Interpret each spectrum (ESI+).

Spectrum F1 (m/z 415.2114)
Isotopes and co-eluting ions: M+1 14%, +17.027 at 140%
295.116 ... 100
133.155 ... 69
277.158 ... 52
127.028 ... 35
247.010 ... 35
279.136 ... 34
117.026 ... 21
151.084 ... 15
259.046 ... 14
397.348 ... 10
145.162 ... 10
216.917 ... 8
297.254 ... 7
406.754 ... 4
Tentative composition C24H31O6+. This ion alone may not settle the call. Much of the strong signal is not assigned to this ion. Retention time: 2428 s. CE 35.

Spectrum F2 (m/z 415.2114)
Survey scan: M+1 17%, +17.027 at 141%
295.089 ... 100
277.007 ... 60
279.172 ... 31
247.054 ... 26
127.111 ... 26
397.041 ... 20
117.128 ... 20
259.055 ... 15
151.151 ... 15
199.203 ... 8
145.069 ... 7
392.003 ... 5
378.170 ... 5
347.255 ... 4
Tentative composition C24H31O6+. This ion alone may not settle the call. Much of the strong signal is not assigned to this ion. Retention time: 2432 s. CE 35.

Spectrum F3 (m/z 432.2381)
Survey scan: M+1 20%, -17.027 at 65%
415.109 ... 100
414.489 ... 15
Tentative composition C24H34NO6+. A better scan would help confirm this. Much of the strong signal is not assigned to this ion. Retention time: 2433 s. CE 35.

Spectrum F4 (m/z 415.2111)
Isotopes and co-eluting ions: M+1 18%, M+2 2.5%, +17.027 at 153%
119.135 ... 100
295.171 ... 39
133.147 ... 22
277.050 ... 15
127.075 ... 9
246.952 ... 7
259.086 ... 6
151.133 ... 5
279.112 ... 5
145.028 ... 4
Tentative composition C24H31O6+. This ion alone may not settle the call. Much of the strong signal is not assigned to this ion. Retention time: 2433 s. CE 35.

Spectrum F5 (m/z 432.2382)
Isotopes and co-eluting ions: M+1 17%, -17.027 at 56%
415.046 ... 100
Tentative composition C24H34NO6+. A better scan would help confirm this. Much of the strong signal is not assigned to this ion. Retention time: 2435 s. CE 35.

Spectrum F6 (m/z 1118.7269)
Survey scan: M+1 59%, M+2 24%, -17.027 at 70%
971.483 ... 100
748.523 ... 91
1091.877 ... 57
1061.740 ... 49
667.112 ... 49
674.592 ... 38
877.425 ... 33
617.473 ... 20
Tentative composition C60H96N9O11+. This ion alone may not settle the call. Much of the strong signal is not assigned to this ion. Retention time: 2436 s. CE 35.

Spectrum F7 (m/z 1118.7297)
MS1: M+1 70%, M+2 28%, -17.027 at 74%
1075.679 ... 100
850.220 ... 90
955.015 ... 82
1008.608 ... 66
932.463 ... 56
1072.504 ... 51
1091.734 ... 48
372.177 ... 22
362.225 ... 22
Tentative composition C60H96N9O11+. This ion alone may not settle the call. Much of the strong signal is not assigned to this ion. Retention time: 2437 s. CE 35.

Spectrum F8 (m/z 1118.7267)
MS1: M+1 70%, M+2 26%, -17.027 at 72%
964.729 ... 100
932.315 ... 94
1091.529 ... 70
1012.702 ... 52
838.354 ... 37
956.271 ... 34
Tentative composition C60H96N9O11+. This ion alone may not settle the call. Much of the strong signal is not assigned to this ion. Retention time: 2440 s. CE 35.

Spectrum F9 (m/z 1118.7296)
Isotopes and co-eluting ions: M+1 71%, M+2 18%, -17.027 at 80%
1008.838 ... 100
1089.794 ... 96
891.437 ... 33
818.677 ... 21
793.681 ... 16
Tentative composition C60H96N9O11+. This ion alone may not settle the call. Much of the strong signal is not assigned to this ion. Retention time: 2442 s. CE 35.

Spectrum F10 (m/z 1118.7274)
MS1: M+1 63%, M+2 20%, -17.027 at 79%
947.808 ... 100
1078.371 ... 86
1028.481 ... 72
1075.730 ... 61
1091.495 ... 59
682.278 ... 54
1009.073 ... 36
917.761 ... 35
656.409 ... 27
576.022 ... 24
Tentative composition C60H96N9O11+. This ion alone may not settle the call. Much of the strong signal is not assigned to this ion. Retention time: 2445 s. CE 35.

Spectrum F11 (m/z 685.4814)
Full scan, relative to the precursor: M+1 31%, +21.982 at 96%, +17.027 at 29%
573.489 ... 100 = C37H65O4+ loss of CH5O4P
587.439 ... 59 = C33H64O6P+ loss of C5H6O2
605.604 ... 20
363.102 ... 12
628.470 ... 12
281.111 ... 11
476.007 ... 10
275.129 ... 10 = C16H19O4+
404.855 ... 10
439.474 ... 9
666.652 ... 9
299.268 ... 7
280.122 ... 7
578.342 ... 7
483.542 ... 7
527.286 ... 6
356.423 ... 5
325.383 ... 5 = C23H49+
544.463 ... 5
513.124 ... 4
Tentative composition C38H70O8P+. Retention time: 2447 s. CE 35.
Structure candidates for C38H69O8P [M+H]+, most likely first: CCCCC=CCC=CCCCCCCCC(=O)OC(COC(=O)CCCCCCCC=CCCCCCCC)COP(=O)(O)OC 0.12; CCCCCC=CCC=CCCCCCCCC(=O)OC(COC(=O)CCCCCCCC=CCCCCCC)COP(=O)(O)OC 0.09; CCCCCC=CCC=CCC=CCCCCCCCCC(=O)OC(COC(=O)CCCCCCCCCCC)COP(=O)(O)OC 0.08; CCCC=CCC=CCCCCCCCC(=O)OC(COC(=O)CCCCCCCC=CCCCCCCCC)COP(=O)(O)OC 0.05; CCCCCC=CCCCCCCCC(=O)OCC(COP(=O)(O)OC)OC(=O)CCCCCCCC=CCC=CCCCCCC 0.05; not listed 0.61

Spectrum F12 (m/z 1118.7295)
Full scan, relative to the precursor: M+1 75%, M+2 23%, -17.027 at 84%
1059.719 ... 100
1089.242 ... 77
849.307 ... 70
962.526 ... 60 = C49H72N9O11+ loss of C11H24
879.528 ... 26
487.583 ... 17
843.949 ... 16
682.198 ... 14
808.463 ... 11
Tentative composition C60H96N9O11+. This ion alone may not settle the call. Retention time: 2447 s. CE 35.

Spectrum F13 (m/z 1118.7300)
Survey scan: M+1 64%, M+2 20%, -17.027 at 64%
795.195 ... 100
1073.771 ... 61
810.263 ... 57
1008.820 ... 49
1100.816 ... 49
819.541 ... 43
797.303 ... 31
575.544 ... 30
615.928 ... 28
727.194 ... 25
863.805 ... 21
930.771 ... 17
Tentative composition C60H96N9O11+. This ion alone may not settle the call. Much of the strong signal is not assigned to this ion. Retention time: 2449 s. CE 35.

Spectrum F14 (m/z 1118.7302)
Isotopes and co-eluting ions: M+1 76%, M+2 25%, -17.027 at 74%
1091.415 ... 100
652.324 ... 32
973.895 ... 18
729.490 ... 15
Tentative composition C60H96N9O11+. This ion alone may not settle the call. Much of the strong signal is not assigned to this ion. Retention time: 2451 s. CE 35.

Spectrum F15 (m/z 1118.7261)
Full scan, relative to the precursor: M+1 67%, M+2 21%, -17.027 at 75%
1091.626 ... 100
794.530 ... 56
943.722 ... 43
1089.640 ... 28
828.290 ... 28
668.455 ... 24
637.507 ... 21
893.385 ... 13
Tentative composition C60H96N9O11+. This ion alone may not settle the call. Much of the strong signal is not assigned to this ion. Retention time: 2457 s. CE 35.

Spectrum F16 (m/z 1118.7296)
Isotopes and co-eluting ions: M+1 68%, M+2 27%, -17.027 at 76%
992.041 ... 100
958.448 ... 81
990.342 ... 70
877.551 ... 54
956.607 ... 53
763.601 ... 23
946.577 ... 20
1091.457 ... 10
Tentative composition C60H96N9O11+. This ion alone may not settle the call. Much of the strong signal is not assigned to this ion. Retention time: 2459 s. CE 35.

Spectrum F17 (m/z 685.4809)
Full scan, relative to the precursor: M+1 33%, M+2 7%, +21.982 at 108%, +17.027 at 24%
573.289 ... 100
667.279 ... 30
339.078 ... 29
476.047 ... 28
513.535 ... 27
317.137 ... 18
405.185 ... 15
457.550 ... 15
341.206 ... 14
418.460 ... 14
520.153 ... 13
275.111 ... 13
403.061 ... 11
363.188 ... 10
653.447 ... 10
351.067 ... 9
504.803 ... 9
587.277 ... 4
Tentative composition C38H70O8P+. A better scan would help confirm this. Much of the strong signal is not assigned to this ion. Retention time: 2460 s. CE 35.

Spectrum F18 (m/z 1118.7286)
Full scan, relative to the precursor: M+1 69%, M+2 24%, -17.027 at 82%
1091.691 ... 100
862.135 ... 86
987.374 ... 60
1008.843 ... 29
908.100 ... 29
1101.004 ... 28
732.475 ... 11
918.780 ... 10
Tentative composition C60H96N9O11+. This ion alone may not settle the call. Much of the strong signal is not assigned to this ion. Retention time: 2461 s. CE 35.

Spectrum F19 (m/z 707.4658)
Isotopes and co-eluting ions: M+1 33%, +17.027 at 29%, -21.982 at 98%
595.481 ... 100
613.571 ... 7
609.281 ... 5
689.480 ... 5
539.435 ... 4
Tentative composition C38H69NaO8P+. This ion alone may not settle the call. Retention time: 2462 s. CE 35.

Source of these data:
Organism listed for the study: Brassica oleracea var. capitata
Mass spectrometer: LTQ-FT (Thermo Fisher Scientific)
Sample metadata: cultivar: Hatukoi; tissue: leaf; organism: Brassica oleracea var. capitata
Title: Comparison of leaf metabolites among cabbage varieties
